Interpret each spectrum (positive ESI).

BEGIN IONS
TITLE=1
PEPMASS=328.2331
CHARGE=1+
70.065 5
87.044 4
89.060 100 C4H9O2+
90.063 5
120.081 4
130.050 4
132.081 4
133.086 65 C6H13O3+
134.089 5
166.086 4 C9H12NO2+
177.112 19 C8H17O4+
178.086 3
195.123 5 C8H19O5+
239.149 4 C10H23O6+
264.122 5
282.145 4
283.175 66 C12H27O7+
284.179 5
292.119 6
310.128 13
311.129 4
328.237 6
END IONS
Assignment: Tentatively CCOCCOCCOCCOCCOCCOCCO (C14H30O7, [M+NH4]+). Likely class: Organooxygen compounds. Retention 0.4 min.
Chance of each structure for C14H30O7 [M+NH4]+: CCOCCOCCOCCOCCOCCOCCO: 0.59; other: 0.41

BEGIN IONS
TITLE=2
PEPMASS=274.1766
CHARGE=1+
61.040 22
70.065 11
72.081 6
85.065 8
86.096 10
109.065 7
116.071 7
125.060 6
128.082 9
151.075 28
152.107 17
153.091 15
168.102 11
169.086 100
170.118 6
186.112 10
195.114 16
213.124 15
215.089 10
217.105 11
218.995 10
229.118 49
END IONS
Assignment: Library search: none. Formula: undetermined. Precursor loses C2H7N to 229.118. Fragments with one fitting formula: 170.118 C9H16NO2+, 152.107 C9H14NO+, 151.075 C9H11O2+, 128.082 C5H10N3O+, 125.060 C7H9O2+, 116.071 C5H10NO2+, 109.065 C7H9O+, 86.096 C5H12N+, 85.065 C5H9O+, 72.081 C4H10N+, 70.065 C4H8N+. Retention 0.6 min.

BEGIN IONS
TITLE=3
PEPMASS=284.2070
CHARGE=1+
70.065 5
89.060 100 C4H9O2+
90.063 5
90.091 6
107.070 4
110.071 8
130.050 2
133.086 62 C6H13O3+
134.089 5
151.097 4 C6H15O4+
152.057 55
156.077 8
164.920 3
177.112 13
195.123 8 C8H19O5+
216.036 2
234.045 3
239.149 85 C10H23O6+
240.152 5
253.086 4
261.082 3
266.140 3
END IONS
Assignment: Best ion formula, uncertain: C12H30NO6+. Retention 0.4 min.
Chance of each structure for C12H26O6 [M+NH4]+: 3,6,9,12,15-Pentaoxaheptadecan-1-ol, CCOCCOCCOCCOCCOCCO: 0.26; other: 0.74

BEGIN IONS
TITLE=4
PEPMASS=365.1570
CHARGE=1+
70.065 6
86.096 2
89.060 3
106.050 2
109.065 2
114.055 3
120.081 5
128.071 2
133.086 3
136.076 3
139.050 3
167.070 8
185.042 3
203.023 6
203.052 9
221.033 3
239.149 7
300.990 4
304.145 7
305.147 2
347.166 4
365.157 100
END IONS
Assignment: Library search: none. Formula: undetermined. Fragments with one fitting formula: 139.050 C6H7N2O2+, 136.076 C8H10NO+, 133.086 C6H13O3+, 128.071 C6H10NO2+, 120.081 C8H10N+, 114.055 C5H8NO2+, 109.065 C7H9O+, 106.050 C3H8NO3+, 89.060 C4H9O2+, 86.096 C5H12N+, 70.065 C4H8N+. Often a marker: 136.076 (tyrosine immonium), 133.086 (polyethylene glycol unit), 120.081 (phenylalanine immonium); isomers are possible. Retention 0.6 min.

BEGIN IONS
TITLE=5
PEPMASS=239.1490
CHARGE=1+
89.060 100 C4H9O2+
101.060 3
105.033 2
107.070 5 C4H11O3+
111.044 4
129.055 3
133.086 45 C6H13O3+
147.065 3
150.064 6
151.096 4 C6H15O4+
163.075 3
170.030 5
177.112 6 C8H17O4+
188.040 2
194.081 3
195.123 22 C8H19O5+
203.092 9
204.095 2
216.036 2
221.092 2
234.046 2
239.148 12 C10H23O6+ (precursor)
END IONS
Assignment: [M+H]+ of C10H22O6, probably pentaethylene glycol, OCCOCCOCCOCCOCCO. Likely class: Organooxygen compounds. Retention 0.4 min.
Chance of each structure for C10H22O6 [M+H]+: pentaethylene glycol, OCCOCCOCCOCCOCCO: 0.86; other: 0.14

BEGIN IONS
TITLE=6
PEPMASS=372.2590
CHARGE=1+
70.065 5
87.044 4
89.060 100 C4H9O2+
90.063 4
133.086 80 C6H13O3+
177.112 23 C8H17O4+
185.012 8
203.023 55
218.995 6
221.033 32
221.138 4
239.149 4
257.011 4
275.021 6
283.175 4
293.032 4
293.069 11
327.201 69 C14H31O8+
328.204 6
331.070 50
332.074 4
372.260 12 C16H38NO8+ (precursor)
END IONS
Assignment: C16H38NO8+; most likely C16H34O8 as [M+NH4]+. No structure assigned. Likely class: Organooxygen compounds. This scan alone may not settle the call. Retention 0.6 min.
Chance of each structure for C16H34O8 [M+NH4]+: CCOCCOCCOCCOCCOCCOCCOCCO: 0.16; other: 0.84

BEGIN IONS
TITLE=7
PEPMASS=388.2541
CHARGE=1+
70.065 7
84.081 3
86.096 5
87.044 4 C4H7O2+
89.060 100 C4H9O2+
107.070 3
116.070 3
131.071 3
133.086 69 C6H13O3+
134.089 3
177.112 23 C8H17O4+
203.023 4
221.138 3
260.045 5
261.083 3
277.059 3
283.175 4
285.042 3
327.201 4
347.042 4
371.227 40 C16H35O9+
372.230 5
END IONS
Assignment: [M+NH4]+ of C16H34O9, probably Octaethylene glycol, OCCOCCOCCOCCOCCOCCOCCOCCO. Likely class: Organooxygen compounds. Retention 0.5 min.
Chance of each structure for C16H34O9 [M+NH4]+: Octaethylene glycol, OCCOCCOCCOCCOCCOCCOCCOCCO: 0.88; other: 0.12

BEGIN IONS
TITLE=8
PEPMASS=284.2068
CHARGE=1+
70.065 4
89.060 78 C4H9O2+
90.063 4
107.070 3
133.086 54 C6H13O3+
134.089 3
151.096 4 C6H15O4+
177.112 10
195.123 4 C8H19O5+
219.998 2
220.996 3
239.149 100 C10H23O6+
240.152 7
243.015 6
244.012 5
253.086 4
261.002 2
266.140 2
267.099 3
284.207 2 C12H30NO6+ (precursor)
END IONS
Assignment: Tentatively 3,6,9,12,15-Pentaoxaheptadecan-1-ol, CCOCCOCCOCCOCCOCCO (C12H26O6, [M+NH4]+). Likely class: Organooxygen compounds. Retention 0.5 min.
Chance of each structure for C12H26O6 [M+NH4]+: 3,6,9,12,15-Pentaoxaheptadecan-1-ol, CCOCCOCCOCCOCCOCCO: 0.54; other: 0.46

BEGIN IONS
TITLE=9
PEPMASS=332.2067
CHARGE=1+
70.065 22
72.081 6
84.081 6
86.096 17
99.044 6 C5H7O2+
102.055 7
105.033 6 C7H5O+
114.055 6
116.071 17
128.071 7
137.060 14 C8H9O2+
149.060 100 C9H9O2+
153.091 10 C9H13O2+
167.070 17 C9H11O3+
177.068 8
203.023 9
204.026 6
217.987 7
221.033 7
235.998 9
258.020 6
287.080 9
END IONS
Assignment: Best ion formula, uncertain: C16H30NO6+. This scan alone may not settle the call. Retention 0.5 min.

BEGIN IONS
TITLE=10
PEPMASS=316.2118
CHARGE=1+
62.060 3 C2H8NO+
70.065 3 C4H8N+
80.948 2
81.070 3 C6H9+
84.081 3 C5H10N+
85.065 3 C5H9O+
96.922 3
102.091 53 C5H12NO+
115.039 4 C5H7O3+
123.117 13 C9H15+
128.107 3 C7H14NO+
149.060 2 C9H9O2+
150.063 2
159.065 10 C7H11O4+
164.920 2
176.092 14 C7H14NO4+
184.170 2
189.988 2
216.123 49 C10H18NO4+
217.126 2
257.111 3
316.212 100 C16H30NO5+ (precursor)
END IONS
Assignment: Tentatively COC(=O)CCC(=O)OCCN1C(C)(C)CC(O)CC1(C)C (C16H29NO5, [M+H]+). Likely class: Fatty Acyls. Retention 0.3 min.
Chance of each structure for C16H29NO5 [M+H]+: COC(=O)CCC(=O)OCCN1C(C)(C)CC(O)CC1(C)C: 0.60; C=C(CC(=O)OC)OOCCN1C(C)(C)CC(O)CC1(C)C: 0.07; COC(=O)CCC(=O)OCCN1C(C)(C)CCC(O)C1(C)C: 0.05; other: 0.28

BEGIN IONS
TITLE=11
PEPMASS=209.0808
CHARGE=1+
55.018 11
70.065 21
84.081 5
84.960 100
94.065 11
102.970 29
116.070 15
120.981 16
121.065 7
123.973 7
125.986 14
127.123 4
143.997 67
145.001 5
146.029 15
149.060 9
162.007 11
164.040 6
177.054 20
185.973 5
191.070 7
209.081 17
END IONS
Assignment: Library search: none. Formula: undetermined. Precursor loses CH4O to 177.054. Fragments with one fitting formula: 121.065 C8H9O+, 116.070 C5H10NO2+, 70.065 C4H8N+, 55.018 C3H3O+. Often a marker: 70.065 (proline immonium); isomers are possible. Retention 0.2 min.

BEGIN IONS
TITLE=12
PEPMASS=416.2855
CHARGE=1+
70.065 20
72.081 7
86.096 9
89.060 100 C4H9O2+
99.044 6 C5H7O2+
112.076 7
112.087 6
115.087 5
116.070 9
118.086 6
133.086 81 C6H13O3+
177.112 29 C8H17O4+
203.023 5
216.123 6 C10H18NO4+
221.138 8 C10H21O5+
241.128 5 C9H21O7+
283.175 7 C12H27O7+
304.162 7
327.201 6 C14H31O8+
371.227 72 C16H35O9+
372.231 10
416.285 24 C18H42NO9+ (precursor)
END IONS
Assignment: Best ion formula, uncertain: C18H42NO9+. Likely class: Organooxygen compounds. Retention 0.5 min.

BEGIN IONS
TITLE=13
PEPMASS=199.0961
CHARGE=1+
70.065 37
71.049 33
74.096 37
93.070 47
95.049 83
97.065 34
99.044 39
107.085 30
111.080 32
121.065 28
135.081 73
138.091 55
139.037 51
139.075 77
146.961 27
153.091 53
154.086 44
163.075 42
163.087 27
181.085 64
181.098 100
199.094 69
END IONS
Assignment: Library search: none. Formula: undetermined. Precursor loses H2O to 181.085, CH2O2 to 153.091, C2H4O2 to 139.075, CH2O2 + H2O to 135.081. Fragments with one fitting formula: 154.086 C8H12NO2+, 138.091 C8H12NO+, 135.081 C9H11O+, 121.065 C8H9O+, 111.080 C7H11O+, 107.085 C8H11+, 99.044 C5H7O2+, 97.065 C6H9O+, 95.049 C6H7O+, 93.070 C7H9+, 71.049 C4H7O+, 70.065 C4H8N+. Often a marker: 70.065 (proline immonium); isomers are possible. Retention 0.4 min.

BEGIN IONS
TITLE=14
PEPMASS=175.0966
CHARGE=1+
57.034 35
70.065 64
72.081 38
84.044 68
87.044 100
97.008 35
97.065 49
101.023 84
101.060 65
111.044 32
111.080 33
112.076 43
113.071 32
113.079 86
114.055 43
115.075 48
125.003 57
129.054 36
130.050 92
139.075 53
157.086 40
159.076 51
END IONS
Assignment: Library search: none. Formula: undetermined. Precursor loses H2O to 157.086, 2 H2O to 139.075, C2H6O to 129.054, C2H4O2 to 115.075. Fragments with one fitting formula: 159.076 C6H11N2O3+, 157.086 C8H13O3+, 130.050 C5H8NO3+, 129.054 C6H9O3+, 115.075 C6H11O2+, 114.055 C5H8NO2+, 113.071 C5H9N2O+, 112.076 C6H10NO+, 111.080 C7H11O+, 101.060 C5H9O2+, 101.023 C4H5O3+, 97.065 C6H9O+, 87.044 C4H7O2+, 72.081 C4H10N+, 70.065 C4H8N+, 57.034 C3H5O+. Often a marker: 70.065 (proline immonium); isomers are possible. Retention 0.4 min.

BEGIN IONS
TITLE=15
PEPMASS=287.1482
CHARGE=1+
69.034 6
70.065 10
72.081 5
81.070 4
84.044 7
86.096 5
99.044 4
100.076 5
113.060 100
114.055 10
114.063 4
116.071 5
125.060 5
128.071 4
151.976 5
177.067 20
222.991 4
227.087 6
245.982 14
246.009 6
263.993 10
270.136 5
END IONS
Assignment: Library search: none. Formula: undetermined. Fragments with one fitting formula: 125.060 C7H9O2+, 114.055 C5H8NO2+, 113.060 C6H9O2+, 84.044 C4H6NO+, 70.065 C4H8N+, 69.034 C4H5O+. Retention 0.6 min.

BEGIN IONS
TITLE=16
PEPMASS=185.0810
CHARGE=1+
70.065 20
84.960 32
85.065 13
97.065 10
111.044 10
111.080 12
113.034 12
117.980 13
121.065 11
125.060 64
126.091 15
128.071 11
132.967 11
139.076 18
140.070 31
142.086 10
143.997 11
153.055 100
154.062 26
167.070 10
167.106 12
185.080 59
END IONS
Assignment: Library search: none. Formula: undetermined. Precursor loses CH4O to 153.055, CH2O2 to 139.076, C2H4O2 to 125.060, C2H2O3 to 111.080. Fragments with one fitting formula: 153.055 C8H9O3+, 140.070 C7H10NO2+, 139.076 C8H11O2+, 128.071 C6H10NO2+, 125.060 C7H9O2+, 121.065 C8H9O+, 113.034 C4H5N2O2+, 111.080 C7H11O+, 111.044 C6H7O2+, 97.065 C6H9O+, 85.065 C5H9O+. Retention 0.4 min.

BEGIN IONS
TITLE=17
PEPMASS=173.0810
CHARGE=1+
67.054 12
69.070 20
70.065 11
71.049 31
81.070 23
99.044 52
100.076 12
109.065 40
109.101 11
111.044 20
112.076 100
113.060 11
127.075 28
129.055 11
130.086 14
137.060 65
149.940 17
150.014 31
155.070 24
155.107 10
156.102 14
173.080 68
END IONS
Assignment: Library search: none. Formula: undetermined. Precursor loses H2O to 155.070, 2 H2O to 137.060, CH2O2 to 127.075, CH2O2 + H2O to 109.065. Fragments with one fitting formula: 155.070 C8H11O3+, 129.055 C6H9O3+, 127.075 C7H11O2+, 113.060 C6H9O2+, 112.076 C6H10NO+, 111.044 C6H7O2+, 109.065 C7H9O+, 100.076 C5H10NO+, 99.044 C5H7O2+, 81.070 C6H9+, 71.049 C4H7O+, 70.065 C4H8N+, 69.070 C5H9+, 67.054 C5H7+. Retention 0.6 min.

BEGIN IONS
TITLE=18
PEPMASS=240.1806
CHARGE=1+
70.065 3
84.044 3
89.060 100 C4H9O2+
90.055 4
90.063 7
99.044 3
107.070 6 C4H11O3+
133.086 46
134.089 4
151.096 5 C6H15O4+
177.112 6 C8H17O4+
194.081 6
195.075 7
195.123 78 C8H19O5+
196.126 4
216.979 2
223.071 2
END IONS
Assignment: [M+NH4]+ of C10H22O5, probably 3,6,9,12-Tetraoxatetradecan-1-ol, CCOCCOCCOCCOCCO. Likely class: Organooxygen compounds. Retention 0.4 min.
Chance of each structure for C10H22O5 [M+NH4]+: 3,6,9,12-Tetraoxatetradecan-1-ol, CCOCCOCCOCCOCCO: 0.71; other: 0.29

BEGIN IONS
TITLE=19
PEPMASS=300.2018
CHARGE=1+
70.065 15
72.081 5
87.044 5 C4H7O2+
89.060 100 C4H9O2+
99.044 5 C5H7O2+
112.076 5
114.055 8
116.071 7
128.071 5
133.086 57 C6H13O3+
177.112 19
195.124 4
203.023 12
216.032 7
221.033 6
239.151 5
240.123 16
260.021 10
277.059 6
282.136 5
283.175 69 C12H27O7+
284.179 5
END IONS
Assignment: Tentatively Hexaethylene glycol, OCCOCCOCCOCCOCCOCCO (C12H26O7, [M+NH4]+). Likely class: Organooxygen compounds. Retention 0.5 min.
Chance of each structure for C12H26O7 [M+NH4]+: Hexaethylene glycol, OCCOCCOCCOCCOCCOCCO: 0.62; other: 0.38

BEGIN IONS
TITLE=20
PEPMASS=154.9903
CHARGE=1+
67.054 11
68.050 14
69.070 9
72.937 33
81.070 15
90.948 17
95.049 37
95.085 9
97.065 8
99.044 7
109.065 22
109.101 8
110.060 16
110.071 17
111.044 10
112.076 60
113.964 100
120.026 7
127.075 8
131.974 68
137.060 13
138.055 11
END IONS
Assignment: Probably not a sample metabolite as such: iron adduct ion, FeC4H7N2O+. Retention 0.5 min.

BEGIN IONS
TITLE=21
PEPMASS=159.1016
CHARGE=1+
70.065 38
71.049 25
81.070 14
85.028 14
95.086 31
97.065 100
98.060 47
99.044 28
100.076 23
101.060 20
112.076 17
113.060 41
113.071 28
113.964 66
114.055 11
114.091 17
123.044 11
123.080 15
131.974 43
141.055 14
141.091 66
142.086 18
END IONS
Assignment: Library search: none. Formula: undetermined. Precursor loses H2O to 141.091, 2 H2O to 123.080, C2H6O to 113.060, CH2O2 + H2O to 95.086. Fragments with one fitting formula: 141.091 C8H13O2+, 114.091 C6H12NO+, 114.055 C5H8NO2+, 113.071 C5H9N2O+, 113.060 C6H9O2+, 112.076 C6H10NO+, 101.060 C5H9O2+, 100.076 C5H10NO+, 99.044 C5H7O2+, 98.060 C5H8NO+, 97.065 C6H9O+, 95.086 C7H11+, 85.028 C4H5O2+, 81.070 C6H9+, 71.049 C4H7O+. Retention 0.5 min.

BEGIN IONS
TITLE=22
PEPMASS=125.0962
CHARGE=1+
55.018 9 C3H3O+
55.055 21 C4H7+
67.054 6 C5H7+
69.034 27 C4H5O+
69.070 13 C5H9+
79.054 37 C6H7+
80.049 14
81.070 34 C6H9+
82.065 27
83.049 47 C5H7O+
83.085 13 C6H11+
84.044 11
84.960 17
97.028 17
97.040 6
97.065 55 C6H9O+
97.101 6 C7H13+
98.060 10
98.096 15
107.085 63 C8H11+
108.044 12
125.096 100 C8H13O+ (precursor)
END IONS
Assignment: C8H13O+; most likely C8H12O as [M+H]+. No structure assigned. Retention 0.6 min.
Chance of each structure for C8H12O [M+H]+: 2,4-dimethylcyclohex-2-en-1-one, CC1=CC(C)CCC1=O: 0.06; 3,4-dimethylcyclohex-2-en-1-one, CC1=CC(=O)CCC1C: 0.06; 1-(5-methylcyclopenten-1-yl)ethanone, CC(=O)C1=CCCC1C: 0.03; 2,3-Dimethyl-2-cyclohexen-1-one, CC1=C(C)C(=O)CCC1: 0.03; other: 0.82

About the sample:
Source given for the study: built environment
Mass spectrometer: Q Exactive
Setting: office building
Extract: 50% ethanol
Method: C18 positive ESI Q Exactive Plus
Material: metal surface swab
Surface location: stair_handrail
Dataset: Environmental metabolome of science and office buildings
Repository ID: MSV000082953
